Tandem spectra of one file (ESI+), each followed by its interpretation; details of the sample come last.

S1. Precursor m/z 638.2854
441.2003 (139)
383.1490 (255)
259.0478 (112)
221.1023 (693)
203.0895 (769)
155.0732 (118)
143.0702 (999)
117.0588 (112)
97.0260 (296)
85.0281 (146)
Low-mass fragments fit 143.0702 C7H11O3+, 85.0281 C4H5O2+. tR 0.7 min.

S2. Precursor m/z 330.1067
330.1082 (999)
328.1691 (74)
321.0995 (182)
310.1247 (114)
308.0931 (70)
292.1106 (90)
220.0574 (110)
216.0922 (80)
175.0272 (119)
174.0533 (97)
Not annotated. tR 0.6 min.

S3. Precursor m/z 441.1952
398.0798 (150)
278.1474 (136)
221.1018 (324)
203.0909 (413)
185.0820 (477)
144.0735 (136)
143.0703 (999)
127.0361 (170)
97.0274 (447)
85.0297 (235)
Best ion formula, uncertain: C18H33O12+. tR 0.7 min.
Assigned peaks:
- 97.0274 C5H5O2+
- 143.0703 C7H11O3+
- 203.0909 C9H15O5+
- 221.1018 C9H17O6+

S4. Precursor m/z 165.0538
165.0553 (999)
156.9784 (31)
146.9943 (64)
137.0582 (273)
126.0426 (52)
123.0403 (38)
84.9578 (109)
Best ion formula, uncertain: C9H9O3+. A better scan would help confirm this. tR 1.7 min.

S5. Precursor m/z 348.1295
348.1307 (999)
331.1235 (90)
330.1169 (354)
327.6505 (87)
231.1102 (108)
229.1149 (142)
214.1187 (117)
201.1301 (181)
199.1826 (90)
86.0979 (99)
Precursor loses H2O to 330.1169. tR 2.3 min.

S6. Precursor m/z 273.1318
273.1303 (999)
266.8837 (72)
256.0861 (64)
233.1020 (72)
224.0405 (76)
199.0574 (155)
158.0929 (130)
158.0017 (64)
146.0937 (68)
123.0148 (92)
No confident match or formula. tR 2.4 min.

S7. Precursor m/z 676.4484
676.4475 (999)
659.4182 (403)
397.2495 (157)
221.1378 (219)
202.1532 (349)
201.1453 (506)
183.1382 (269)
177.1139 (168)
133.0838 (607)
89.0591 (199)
Precursor loses NH3 to 659.4182. Low-mass fragments fit 89.0591 C4H9O2+. tR 4.0 min.

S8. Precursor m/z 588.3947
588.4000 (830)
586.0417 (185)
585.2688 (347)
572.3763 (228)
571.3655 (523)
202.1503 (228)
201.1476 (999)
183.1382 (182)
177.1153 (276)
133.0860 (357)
Precursor loses NH3 to 571.3655. Low-mass fragments fit 133.0860 C6H13O3+. tR 3.9 min.

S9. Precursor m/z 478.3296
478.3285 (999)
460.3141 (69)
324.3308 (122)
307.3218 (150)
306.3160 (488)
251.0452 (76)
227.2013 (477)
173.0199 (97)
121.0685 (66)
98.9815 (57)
Ranked ion formulas (unconfirmed): C24H49NO6P+, score 0.40. tR 6.4 min.

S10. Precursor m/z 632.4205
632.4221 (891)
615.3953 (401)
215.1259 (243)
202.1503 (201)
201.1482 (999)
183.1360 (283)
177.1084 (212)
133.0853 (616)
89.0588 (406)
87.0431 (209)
Best ion formula, uncertain: C29H62NO13+. tR 3.9 min.
Assigned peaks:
- 87.0431 C4H7O2+
- 89.0588 C4H9O2+
- 133.0853 C6H13O3+
- 201.1482 C11H21O3+
- 215.1259 C11H19O4+
- 615.3953 C29H59O13+ (NH3 lost)
- 632.4221 precursor

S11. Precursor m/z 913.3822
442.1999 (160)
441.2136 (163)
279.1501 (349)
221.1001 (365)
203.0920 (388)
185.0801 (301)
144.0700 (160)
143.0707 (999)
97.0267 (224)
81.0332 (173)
Low-mass fragments fit 143.0707 C7H11O3+. tR 2.2 min.

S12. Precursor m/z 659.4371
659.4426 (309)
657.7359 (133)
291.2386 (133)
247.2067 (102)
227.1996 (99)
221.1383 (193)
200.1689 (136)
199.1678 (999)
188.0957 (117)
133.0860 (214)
Low-mass fragments fit 133.0860 C6H13O3+. tR 6.1 min.

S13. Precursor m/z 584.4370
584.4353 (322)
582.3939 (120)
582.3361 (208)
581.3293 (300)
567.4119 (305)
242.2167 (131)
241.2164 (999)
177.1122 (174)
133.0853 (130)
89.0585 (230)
Best ion formula, uncertain: C29H62NO10+. The call may need more than this one scan. tR 6.6 min.
Assigned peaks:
- 89.0585 C4H9O2+
- 133.0853 C6H13O3+
- 241.2164 C15H29O2+
- 567.4119 C29H59O10+ (NH3 lost)
- 584.4353 precursor

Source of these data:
Organism or sample type: Homo sapiens
Acquired on: maXis
Preparation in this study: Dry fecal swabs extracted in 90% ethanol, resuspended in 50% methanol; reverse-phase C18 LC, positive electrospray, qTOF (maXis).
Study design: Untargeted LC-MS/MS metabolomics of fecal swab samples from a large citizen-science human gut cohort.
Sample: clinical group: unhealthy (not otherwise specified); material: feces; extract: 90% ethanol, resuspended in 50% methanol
Project: AmericanGut3K dataset
Keywords: Fecal
